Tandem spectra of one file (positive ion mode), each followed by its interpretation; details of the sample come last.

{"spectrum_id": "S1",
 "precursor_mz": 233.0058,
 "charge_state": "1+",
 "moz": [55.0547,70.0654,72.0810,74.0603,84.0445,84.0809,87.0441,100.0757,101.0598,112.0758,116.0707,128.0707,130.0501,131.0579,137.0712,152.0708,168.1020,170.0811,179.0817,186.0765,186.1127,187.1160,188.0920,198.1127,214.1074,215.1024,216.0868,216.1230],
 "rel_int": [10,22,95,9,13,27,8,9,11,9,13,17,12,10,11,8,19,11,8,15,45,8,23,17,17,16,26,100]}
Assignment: Small ions: 84.0445 C4H6NO+. It comes off at 18 s.

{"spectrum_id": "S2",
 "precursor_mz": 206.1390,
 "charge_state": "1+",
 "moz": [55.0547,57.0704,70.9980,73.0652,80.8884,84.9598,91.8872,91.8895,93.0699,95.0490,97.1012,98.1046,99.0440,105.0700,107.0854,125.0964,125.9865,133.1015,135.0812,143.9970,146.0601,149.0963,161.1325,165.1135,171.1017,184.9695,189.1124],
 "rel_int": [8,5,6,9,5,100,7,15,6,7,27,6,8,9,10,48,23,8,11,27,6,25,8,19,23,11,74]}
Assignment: Likely formula C9H16O4 ([M+NH4]+, ion C9H20NO4+). It comes off at 184 s.

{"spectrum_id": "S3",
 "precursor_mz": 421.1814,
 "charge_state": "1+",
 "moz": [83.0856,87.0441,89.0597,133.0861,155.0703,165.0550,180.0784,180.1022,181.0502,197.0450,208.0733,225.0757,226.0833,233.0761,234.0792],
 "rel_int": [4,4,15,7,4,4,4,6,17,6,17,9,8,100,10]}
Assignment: Small ions: 133.0861 C6H13O3+, 89.0597 C4H9O2+. It comes off at 184 s.

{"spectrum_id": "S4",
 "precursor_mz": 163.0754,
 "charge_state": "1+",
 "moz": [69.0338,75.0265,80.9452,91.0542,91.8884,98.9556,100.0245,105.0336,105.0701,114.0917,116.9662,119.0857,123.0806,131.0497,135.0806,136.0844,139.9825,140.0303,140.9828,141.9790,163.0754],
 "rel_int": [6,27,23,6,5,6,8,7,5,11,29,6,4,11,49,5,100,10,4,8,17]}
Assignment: The ion is C10H11O2+. This scan alone may not settle the call. Some main peaks are unassigned, so the spectrum may be mixed. It comes off at 146 s.

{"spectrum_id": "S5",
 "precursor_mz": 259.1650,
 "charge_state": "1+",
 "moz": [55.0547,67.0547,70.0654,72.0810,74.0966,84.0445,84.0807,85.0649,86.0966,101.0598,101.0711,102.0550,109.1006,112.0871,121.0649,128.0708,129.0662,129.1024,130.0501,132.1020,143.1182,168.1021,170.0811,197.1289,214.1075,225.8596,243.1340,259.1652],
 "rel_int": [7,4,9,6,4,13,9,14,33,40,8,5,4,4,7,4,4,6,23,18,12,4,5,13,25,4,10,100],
 "ann": ["C4H7+","C5H7+","C4H8N+","C4H10N+","C4H12N+","C4H6NO+","C5H10N+","C5H9O+","C5H12N+","C5H9O2+","C4H9N2O+","C4H8NO2+","C8H13+","","C8H9O+","C6H10NO2+","C5H9N2O2+","C6H13N2O+","C5H8NO3+","C6H14NO2+","C7H15N2O+","C9H14NO2+ loss of C3H9NO2","C8H12NO3+ loss of C4H11NO","C10H17N2O2+ loss of C2H6O2","C10H16NO4+ loss of C2H7N","","C11H19N2O4+ loss of CH4","C12H23N2O4+ (precursor)"]}
Assignment: Likely formula C12H22N2O4 ([M+H]+, ion C12H23N2O4+). Likely class: Carboxylic acids and derivatives. Estimated probability 0.77. It comes off at 42 s.

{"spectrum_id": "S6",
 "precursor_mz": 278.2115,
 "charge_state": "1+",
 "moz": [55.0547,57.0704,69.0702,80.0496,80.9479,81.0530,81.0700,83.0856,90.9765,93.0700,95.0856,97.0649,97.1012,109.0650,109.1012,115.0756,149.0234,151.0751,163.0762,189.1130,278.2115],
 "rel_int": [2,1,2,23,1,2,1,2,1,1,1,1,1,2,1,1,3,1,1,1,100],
 "ann": ["C4H7+","C4H9+","C5H9+","C5H6N+","","","C6H9+","C6H11+","","C7H9+","C7H11+","C6H9O+","C7H13+","C7H9O+","C8H13+","C6H11O2+","","C9H11O2+","C10H11O2+","","C17H28NO2+ (precursor)"]}
Assignment: [M]+ of C17H28NO2; a weak lead is 12-pyridin-1-ium-1-yldodecanoic acid, O=C(O)CCCCCCCCCCC[n+]1ccccc1 or something close to it. Estimated probability 0.61. It comes off at 201 s.
Structure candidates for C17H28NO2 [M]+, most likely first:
- 12-pyridin-1-ium-1-yldodecanoic acid, O=C(O)CCCCCCCCCCC[n+]1ccccc1: 61%
- other: 39%

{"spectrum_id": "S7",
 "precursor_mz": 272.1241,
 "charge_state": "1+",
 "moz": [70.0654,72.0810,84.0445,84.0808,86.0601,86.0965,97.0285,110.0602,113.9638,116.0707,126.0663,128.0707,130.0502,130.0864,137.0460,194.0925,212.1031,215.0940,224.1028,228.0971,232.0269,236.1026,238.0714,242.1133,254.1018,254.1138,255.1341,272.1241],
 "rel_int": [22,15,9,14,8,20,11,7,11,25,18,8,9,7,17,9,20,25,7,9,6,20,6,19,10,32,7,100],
 "ann": ["C4H8N+","C4H10N+","C4H6NO+","C5H10N+","C4H8NO+","C5H12N+","C5H5O2+","C6H8NO+","","C5H10NO2+","C5H8N3O+","C6H10NO2+","C5H8NO3+","C6H12NO2+","","C9H12N3O2+ loss of C2H6O3","C9H14N3O3+ loss of C2H4O2","","C10H14N3O3+ loss of CH4O2","","","C11H14N3O3+ loss of 2 H2O","","C10H16N3O4+ loss of CH2O","","C11H16N3O4+ loss of H2O","","C11H18N3O5+ (precursor)"]}
Assignment: Likely formula C11H17N3O5 ([M+H]+, ion C11H18N3O5+). Estimated probability 0.76. It comes off at 21 s.
Structure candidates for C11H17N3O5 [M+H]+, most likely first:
- CC1CC2C(O)N=C(N)NC23C(O)C(=O)OC1C3O: 14%
- other: 86%

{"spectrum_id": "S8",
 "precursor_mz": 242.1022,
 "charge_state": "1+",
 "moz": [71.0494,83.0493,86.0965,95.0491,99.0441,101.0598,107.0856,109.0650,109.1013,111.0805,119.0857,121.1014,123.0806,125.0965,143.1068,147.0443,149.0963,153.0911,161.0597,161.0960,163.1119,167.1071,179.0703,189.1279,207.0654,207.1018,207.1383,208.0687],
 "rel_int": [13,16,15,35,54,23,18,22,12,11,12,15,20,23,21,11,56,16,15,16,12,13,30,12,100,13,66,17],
 "ann": ["C4H7O+","C5H7O+","","C6H7O+","C5H7O2+","C5H9O2+","C8H11+","C7H9O+","C8H13+","C7H11O+","C9H11+","C9H13+","C8H11O+","C8H13O+","C8H15O2+ loss of C3HNO3","C9H7O2+ loss of C2H9NO3","C10H13O+ loss of CH3NO4","C9H13O2+ loss of C2H3NO3","C10H9O2+ loss of CH7NO3","","","C10H15O2+ loss of CHNO3","C10H11O3+ loss of CH5NO2","","C11H11O4+ loss of H2O + NH3","","",""]}
Assignment: Likely formula C11H12O5 ([M+NH4]+, ion C11H16NO5+). Estimated probability 0.76. It comes off at 147 s.

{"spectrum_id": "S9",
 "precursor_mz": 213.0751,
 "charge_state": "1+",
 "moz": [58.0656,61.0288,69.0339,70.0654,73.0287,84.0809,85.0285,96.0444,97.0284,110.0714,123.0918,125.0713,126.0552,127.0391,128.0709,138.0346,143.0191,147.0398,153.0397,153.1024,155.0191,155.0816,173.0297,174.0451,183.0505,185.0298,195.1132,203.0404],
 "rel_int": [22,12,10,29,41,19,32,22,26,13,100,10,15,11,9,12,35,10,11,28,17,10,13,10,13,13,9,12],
 "ann": ["C3H8N+","C2H5O2+","C4H5O+","C4H8N+","C3H5O2+","C5H10N+","C4H5O2+","C5H6NO+","","C5H8N3+","","C6H9N2O+ loss of H5KN2O","","","","","","","","","","","","","","","",""]}
Assignment: The ion is C6H14KN4O2+. Likely class: Carboxylic acids and derivatives. Another ion of the same compound would help confirm this. Estimated probability 0.94. It comes off at 15 s.

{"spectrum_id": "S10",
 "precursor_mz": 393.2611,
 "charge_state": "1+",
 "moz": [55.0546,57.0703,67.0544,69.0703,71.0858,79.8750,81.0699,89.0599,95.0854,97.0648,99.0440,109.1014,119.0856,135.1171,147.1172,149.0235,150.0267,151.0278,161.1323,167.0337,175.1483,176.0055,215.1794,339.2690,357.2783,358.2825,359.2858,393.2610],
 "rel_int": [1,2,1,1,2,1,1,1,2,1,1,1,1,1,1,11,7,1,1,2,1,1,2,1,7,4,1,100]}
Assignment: Tentative composition C21H38NaO5+. Another ion of the same compound would help confirm this. It comes off at 298 s.

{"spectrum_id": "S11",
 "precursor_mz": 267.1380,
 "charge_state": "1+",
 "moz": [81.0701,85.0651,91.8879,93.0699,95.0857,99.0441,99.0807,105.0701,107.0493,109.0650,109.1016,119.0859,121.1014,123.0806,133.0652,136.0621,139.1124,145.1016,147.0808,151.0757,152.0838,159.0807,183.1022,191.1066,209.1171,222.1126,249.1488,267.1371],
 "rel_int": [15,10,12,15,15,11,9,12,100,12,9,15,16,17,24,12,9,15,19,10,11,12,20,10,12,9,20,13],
 "ann": ["C6H9+","C5H9O+","","C7H9+","C7H11+","C5H7O2+","C6H11O+","C8H9+","C7H7O+","C7H9O+","C8H13+","C9H11+","C9H13+","C8H11O+","C9H9O+","","","C11H13+","C10H11O+","C9H11O2+","C9H12O2+•","C11H11O+","","C12H15O2+ loss of C6H4","","","","C18H19O2+ (precursor)"]}
Assignment: Tentative composition C18H19O2+. Estimated probability 0.84. It comes off at 203 s.

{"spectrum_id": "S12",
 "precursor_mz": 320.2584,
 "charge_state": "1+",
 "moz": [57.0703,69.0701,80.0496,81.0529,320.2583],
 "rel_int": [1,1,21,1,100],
 "ann": ["C4H9+","C5H9+","C5H6N+","","C20H34NO2+ (precursor)"]}
Assignment: [M]+ of C20H34NO2; a weak lead is 15-pyridin-1-ium-1-ylpentadecanoic acid, O=C(O)CCCCCCCCCCCCCC[n+]1ccccc1 or something close to it. Estimated probability 0.68. It comes off at 240 s.
Structure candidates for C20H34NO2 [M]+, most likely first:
- 15-pyridin-1-ium-1-ylpentadecanoic acid, O=C(O)CCCCCCCCCCCCCC[n+]1ccccc1: 68%
- other: 32%

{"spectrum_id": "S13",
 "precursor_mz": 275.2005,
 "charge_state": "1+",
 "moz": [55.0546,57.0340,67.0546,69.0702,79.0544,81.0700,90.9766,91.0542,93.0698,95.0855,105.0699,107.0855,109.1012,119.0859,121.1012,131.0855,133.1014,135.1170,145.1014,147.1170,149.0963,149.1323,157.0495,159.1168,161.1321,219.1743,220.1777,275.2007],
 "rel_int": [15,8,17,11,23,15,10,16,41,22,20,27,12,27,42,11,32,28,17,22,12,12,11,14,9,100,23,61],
 "ann": ["C4H7+","C3H5O+","C5H7+","C5H9+","C6H7+","C6H9+","","C7H7+","C7H9+","C7H11+","C8H9+","C8H11+","C8H13+","C9H11+","C9H13+","C10H11+","C10H13+","C10H15+","C11H13+","C11H15+","C10H13O+","C11H17+","","C12H15+","C12H17+","C15H23O+ loss of C3H4O","","C18H27O2+ (precursor)"]}
Assignment: The ion is C18H27O2+. This scan alone may not settle the call. Estimated probability 0.98. It comes off at 317 s.

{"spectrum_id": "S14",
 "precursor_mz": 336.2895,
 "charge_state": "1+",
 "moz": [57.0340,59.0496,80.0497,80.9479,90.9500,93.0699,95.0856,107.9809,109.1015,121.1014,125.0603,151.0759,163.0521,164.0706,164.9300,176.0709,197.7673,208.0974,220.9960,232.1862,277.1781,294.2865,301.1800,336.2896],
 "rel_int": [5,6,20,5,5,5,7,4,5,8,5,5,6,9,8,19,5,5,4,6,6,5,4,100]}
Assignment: The ion is C21H38NO2+. It comes off at 218 s.

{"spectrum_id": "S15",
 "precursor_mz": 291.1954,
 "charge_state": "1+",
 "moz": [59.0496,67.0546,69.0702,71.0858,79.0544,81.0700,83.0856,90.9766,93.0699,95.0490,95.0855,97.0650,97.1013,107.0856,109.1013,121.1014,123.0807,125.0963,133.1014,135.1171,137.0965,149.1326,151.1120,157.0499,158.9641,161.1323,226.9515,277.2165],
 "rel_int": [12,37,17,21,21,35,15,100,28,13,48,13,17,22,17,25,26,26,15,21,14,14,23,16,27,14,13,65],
 "ann": ["C3H7O+","C5H7+","C5H9+","C5H11+","C6H7+","C6H9+","C6H11+","","C7H9+","C6H7O+","C7H11+","C6H9O+","C7H13+","C8H11+","C8H13+","C9H13+","C8H11O+","C8H13O+","C10H13+","C10H15+","C9H13O+","C11H17+","C10H15O+","","","C12H17+","",""]}
Assignment: The ion is C18H27O3+. Estimated probability 0.93. It comes off at 297 s.

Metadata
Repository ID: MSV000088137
